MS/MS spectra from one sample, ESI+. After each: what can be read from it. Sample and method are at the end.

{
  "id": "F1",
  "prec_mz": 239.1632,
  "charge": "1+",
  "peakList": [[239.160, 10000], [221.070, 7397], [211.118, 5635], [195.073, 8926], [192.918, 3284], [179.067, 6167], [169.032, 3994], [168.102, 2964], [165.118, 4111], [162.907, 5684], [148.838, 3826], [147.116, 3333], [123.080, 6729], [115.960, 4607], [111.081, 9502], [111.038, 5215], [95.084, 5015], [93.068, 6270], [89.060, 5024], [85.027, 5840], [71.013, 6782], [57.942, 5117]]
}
Fragments with one fitting formula: 147.116 C11H15+, 111.081 C7H11O+, 89.060 C4H9O2+. Possible markers: 89.060 (polyethylene glycol unit).

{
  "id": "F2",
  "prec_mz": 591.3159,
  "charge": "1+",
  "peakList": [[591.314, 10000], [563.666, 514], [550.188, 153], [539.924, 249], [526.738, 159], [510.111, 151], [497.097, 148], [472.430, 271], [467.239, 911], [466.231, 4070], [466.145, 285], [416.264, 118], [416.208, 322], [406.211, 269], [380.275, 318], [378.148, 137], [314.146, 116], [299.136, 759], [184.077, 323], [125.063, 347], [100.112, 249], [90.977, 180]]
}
Tentative composition C31H42F3N4O4+. Confidence 0.58.
Candidates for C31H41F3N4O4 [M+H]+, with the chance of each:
CC1CN(C(C)CO)C(=O)c2cccc(NC(=O)NC3CCCCC3)c2OC1CN(C)Cc1ccc(C(F)(F)F)cc1: 0.22
CC1CN(C(C)CO)C(=O)Cc2cc(NC(=O)NC3CCCCC3)ccc2OC1CNCc1ccc(C(F)(F)F)cc1 (in silico): 0.03
something else: 0.75

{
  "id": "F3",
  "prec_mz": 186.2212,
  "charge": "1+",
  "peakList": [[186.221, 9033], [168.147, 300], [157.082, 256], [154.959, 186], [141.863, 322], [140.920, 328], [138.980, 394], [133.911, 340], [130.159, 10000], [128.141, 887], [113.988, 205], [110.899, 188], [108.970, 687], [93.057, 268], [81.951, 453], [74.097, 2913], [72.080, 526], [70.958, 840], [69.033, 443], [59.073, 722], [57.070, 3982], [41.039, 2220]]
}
Tentative composition C12H28N+. The call may need more than this one scan. Confidence 0.84.

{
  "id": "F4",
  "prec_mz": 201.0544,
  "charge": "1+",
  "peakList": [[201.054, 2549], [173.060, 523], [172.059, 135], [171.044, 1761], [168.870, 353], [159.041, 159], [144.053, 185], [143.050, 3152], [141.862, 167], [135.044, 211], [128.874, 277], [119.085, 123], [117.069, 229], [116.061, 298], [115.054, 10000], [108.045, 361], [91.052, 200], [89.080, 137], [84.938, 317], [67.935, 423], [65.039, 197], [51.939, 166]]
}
The ion is C12H9O3+. Confidence 1.00.
Candidates, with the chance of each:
Piperic Acid, O=C(O)C=CC=Cc1ccc2c(c1)OCO2 as [M+H-H2O]+: 0.30
4-(1,3-benzodioxol-5-ylmethylidene)cyclobut-2-en-1-one, O=C1C=CC1=Cc1ccc2c(c1)OCO2 as [M+H]+: 0.03
something else: 0.67

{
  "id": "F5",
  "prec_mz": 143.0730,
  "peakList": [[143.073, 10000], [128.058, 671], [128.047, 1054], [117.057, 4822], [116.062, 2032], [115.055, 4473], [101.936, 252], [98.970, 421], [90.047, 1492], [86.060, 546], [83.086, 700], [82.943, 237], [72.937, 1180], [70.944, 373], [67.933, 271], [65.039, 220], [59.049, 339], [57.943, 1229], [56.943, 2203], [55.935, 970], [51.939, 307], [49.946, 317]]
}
Losses from the precursor: HCN to 116.062. Fragments with one fitting formula: 115.055 C9H7+.

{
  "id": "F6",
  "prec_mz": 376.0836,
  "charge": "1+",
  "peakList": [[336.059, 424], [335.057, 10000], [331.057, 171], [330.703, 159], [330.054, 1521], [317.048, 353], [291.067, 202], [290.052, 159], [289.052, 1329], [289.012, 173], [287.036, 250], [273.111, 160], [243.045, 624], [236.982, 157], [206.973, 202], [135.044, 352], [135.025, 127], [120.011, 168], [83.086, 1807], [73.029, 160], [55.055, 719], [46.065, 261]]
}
Fragments with one fitting formula: 83.086 C6H11+, 55.055 C4H7+.

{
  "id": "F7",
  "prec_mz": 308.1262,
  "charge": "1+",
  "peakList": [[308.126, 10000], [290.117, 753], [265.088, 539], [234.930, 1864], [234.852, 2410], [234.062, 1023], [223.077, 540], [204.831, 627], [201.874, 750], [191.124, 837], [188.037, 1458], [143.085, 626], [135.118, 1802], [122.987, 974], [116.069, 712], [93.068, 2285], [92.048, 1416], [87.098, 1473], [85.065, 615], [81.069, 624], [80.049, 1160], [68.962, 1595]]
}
Fragments with one fitting formula: 143.085 C11H11+, 85.065 C5H9O+, 80.049 C5H6N+.

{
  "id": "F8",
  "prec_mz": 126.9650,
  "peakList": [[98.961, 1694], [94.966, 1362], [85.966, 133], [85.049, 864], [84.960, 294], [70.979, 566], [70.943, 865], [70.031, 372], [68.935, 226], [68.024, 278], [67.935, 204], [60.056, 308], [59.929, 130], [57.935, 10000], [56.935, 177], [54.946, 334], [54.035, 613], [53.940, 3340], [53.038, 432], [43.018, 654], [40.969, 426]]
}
Likely inorganic or metal-containing ion. Confidence 0.80.

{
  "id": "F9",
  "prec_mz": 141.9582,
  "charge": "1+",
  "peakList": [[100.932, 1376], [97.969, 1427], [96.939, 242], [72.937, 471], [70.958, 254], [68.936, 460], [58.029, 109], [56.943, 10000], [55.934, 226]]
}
Likely inorganic or metal-containing ion. Confidence 0.80.

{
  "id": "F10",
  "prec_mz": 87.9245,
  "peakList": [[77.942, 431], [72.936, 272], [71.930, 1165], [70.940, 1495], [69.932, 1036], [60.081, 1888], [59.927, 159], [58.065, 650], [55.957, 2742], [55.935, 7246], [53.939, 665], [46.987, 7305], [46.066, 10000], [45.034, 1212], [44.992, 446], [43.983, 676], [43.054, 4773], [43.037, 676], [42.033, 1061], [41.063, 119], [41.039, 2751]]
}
No annotation.

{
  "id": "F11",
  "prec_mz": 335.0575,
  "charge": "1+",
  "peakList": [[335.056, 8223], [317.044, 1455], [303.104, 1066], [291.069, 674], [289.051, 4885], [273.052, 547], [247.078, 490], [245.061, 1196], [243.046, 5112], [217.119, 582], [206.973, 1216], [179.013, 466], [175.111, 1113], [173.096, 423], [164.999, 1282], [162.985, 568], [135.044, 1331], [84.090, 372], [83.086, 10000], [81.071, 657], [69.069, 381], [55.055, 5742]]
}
Ranked ion formulas (unconfirmed): C16H15O6S+, score 0.19. Losses from the precursor: CH2O2 to 289.051. Fragments with one fitting formula: 83.086 C6H11+, 55.055 C4H7+.

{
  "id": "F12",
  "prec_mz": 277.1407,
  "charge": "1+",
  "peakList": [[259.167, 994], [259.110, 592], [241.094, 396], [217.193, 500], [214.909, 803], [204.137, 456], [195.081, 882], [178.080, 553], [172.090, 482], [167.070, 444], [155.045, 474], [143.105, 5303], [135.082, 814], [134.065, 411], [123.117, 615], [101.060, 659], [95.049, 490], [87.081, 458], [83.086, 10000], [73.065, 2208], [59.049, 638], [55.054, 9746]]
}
Tentative composition C14H22NaO4+. Confidence 0.53.

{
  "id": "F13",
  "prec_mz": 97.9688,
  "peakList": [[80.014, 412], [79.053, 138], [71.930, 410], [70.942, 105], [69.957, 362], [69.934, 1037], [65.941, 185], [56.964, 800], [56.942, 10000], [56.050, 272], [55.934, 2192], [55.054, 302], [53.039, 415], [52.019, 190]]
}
Likely inorganic or metal-containing ion. Confidence 0.80.

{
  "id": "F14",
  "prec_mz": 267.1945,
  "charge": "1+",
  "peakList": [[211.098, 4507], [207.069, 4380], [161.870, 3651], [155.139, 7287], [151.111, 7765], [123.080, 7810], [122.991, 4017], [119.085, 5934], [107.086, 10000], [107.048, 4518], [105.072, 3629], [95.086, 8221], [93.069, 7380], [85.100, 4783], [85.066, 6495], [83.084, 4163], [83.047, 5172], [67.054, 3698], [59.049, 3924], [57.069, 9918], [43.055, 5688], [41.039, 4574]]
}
Fragments with one fitting formula: 151.111 C10H15O+, 123.080 C8H11O+, 119.085 C9H11+, 85.100 C6H13+, 59.049 C3H7O+, 57.069 C4H9+, 43.055 C3H7+, 41.039 C3H5+.

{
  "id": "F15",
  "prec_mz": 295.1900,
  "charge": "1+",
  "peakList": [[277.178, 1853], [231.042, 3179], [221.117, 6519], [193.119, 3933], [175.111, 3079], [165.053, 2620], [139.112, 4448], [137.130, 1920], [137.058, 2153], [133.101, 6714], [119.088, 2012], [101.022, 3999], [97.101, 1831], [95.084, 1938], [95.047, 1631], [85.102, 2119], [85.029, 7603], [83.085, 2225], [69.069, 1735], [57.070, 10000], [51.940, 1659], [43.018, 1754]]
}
C17H27O4+; most likely C17H26O4 as [M+H]+. No structure assigned. Confidence 0.81.

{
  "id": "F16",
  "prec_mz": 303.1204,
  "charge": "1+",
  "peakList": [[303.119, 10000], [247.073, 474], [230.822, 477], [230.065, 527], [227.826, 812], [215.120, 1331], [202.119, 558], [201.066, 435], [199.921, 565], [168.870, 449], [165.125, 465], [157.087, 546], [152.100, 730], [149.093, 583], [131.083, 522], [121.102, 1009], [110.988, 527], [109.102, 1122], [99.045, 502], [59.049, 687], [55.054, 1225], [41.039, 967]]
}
Tentative composition C15H20NaO5+.

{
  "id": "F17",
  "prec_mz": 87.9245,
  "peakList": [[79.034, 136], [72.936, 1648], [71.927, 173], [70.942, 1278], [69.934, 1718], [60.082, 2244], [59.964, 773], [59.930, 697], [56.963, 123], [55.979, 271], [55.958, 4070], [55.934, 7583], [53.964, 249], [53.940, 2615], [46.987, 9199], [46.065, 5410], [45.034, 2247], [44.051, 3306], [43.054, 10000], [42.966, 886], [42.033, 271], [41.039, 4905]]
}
No annotation.

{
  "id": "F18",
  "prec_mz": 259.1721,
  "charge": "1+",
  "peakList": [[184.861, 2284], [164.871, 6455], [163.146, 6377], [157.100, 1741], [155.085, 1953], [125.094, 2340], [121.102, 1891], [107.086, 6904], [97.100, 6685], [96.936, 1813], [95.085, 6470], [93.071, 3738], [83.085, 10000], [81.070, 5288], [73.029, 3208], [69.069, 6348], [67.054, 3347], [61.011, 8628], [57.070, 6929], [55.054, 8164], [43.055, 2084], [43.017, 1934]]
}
Ranked ion formulas (unconfirmed): C14H27O2S+, score 0.81. Fragments with one fitting formula: 97.100 C7H13+, 95.085 C7H11+, 83.085 C6H11+, 81.070 C6H9+, 69.069 C5H9+, 67.054 C5H7+, 57.070 C4H9+, 55.054 C4H7+.

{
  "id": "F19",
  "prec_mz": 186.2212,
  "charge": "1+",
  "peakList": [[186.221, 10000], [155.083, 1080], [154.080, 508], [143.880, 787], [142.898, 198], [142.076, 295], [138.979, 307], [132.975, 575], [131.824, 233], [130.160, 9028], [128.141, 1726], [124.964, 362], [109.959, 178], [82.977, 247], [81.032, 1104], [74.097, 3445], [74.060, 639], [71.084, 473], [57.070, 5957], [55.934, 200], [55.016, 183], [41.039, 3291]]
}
Tentative composition C12H28N+. The call may need more than this one scan.

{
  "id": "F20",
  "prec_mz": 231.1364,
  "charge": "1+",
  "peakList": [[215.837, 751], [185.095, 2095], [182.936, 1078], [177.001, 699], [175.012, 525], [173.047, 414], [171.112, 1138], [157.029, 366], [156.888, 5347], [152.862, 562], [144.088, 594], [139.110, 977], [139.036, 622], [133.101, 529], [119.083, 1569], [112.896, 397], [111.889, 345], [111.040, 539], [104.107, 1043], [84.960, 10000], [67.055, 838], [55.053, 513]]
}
Losses from the precursor: C2H6O to 185.095. Fragments with one fitting formula: 133.101 C10H13+.

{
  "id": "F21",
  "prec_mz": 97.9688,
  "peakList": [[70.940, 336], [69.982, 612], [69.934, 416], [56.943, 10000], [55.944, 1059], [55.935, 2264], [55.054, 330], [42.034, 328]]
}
Likely inorganic or metal-containing ion. Confidence 0.80.

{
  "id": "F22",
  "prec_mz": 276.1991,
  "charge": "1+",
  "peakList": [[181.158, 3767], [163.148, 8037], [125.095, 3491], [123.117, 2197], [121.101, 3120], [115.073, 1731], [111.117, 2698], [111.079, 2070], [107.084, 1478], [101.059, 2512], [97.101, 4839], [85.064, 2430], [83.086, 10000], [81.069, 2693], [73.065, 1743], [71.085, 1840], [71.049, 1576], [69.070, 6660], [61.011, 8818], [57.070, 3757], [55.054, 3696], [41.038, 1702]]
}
Ranked ion formulas (unconfirmed): C14H30NO2S+, score 0.71. Top candidate: [M+H]+ of C14H29NO2S. Fragments with one fitting formula: 111.117 C8H15+, 97.101 C7H13+, 83.086 C6H11+, 71.085 C5H11+, 69.070 C5H9+, 57.070 C4H9+, 55.054 C4H7+, 41.038 C3H5+.

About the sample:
Organism: Homo sapiens
Acquired on: 6545 Q-TOF LC/MS
Title: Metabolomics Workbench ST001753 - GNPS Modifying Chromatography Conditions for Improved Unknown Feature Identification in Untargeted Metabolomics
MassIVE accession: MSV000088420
